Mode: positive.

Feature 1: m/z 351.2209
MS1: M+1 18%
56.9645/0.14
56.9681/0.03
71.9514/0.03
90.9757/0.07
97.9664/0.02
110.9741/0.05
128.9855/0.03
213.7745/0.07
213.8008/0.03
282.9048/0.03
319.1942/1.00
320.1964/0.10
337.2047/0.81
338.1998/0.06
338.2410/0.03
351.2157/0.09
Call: Candidate ion formulas, none certain: C17H35O5S+ (40% of fragment height). Retention time: 10.2 min. CE 40.

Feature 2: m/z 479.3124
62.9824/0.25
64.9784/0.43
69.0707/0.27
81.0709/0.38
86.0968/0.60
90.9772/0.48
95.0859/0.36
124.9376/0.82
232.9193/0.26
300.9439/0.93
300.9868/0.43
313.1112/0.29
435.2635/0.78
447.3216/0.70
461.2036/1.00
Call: By mass alone: 95.0859 C7H11+, 86.0968 C5H12N+, 69.0707 C5H9+. Often a marker: 86.0968 (leucine or isoleucine immonium); isomers are possible. The spectrum may be mixed. Retention time: 10.2 min. CE 40.

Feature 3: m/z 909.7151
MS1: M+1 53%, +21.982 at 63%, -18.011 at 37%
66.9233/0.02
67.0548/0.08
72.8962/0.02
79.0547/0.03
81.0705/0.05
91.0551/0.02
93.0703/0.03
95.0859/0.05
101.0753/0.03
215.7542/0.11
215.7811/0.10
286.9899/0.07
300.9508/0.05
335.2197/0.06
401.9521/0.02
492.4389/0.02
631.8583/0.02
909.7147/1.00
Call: Best ion formula, uncertain: C55H98NaO8+. The call may need more than this one scan. Retention time: 10.2 min. CE 40.

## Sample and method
Source: Triticum aestivum
Mass spectrometer: Thermo Q Exactive HF-X Orbitrap
This injection: material: grain; strain: Zhoumai 22; method: positive polarity, C18; extract: 80% methanol; cultivar: ZM22; sample source: wheat grains
Study: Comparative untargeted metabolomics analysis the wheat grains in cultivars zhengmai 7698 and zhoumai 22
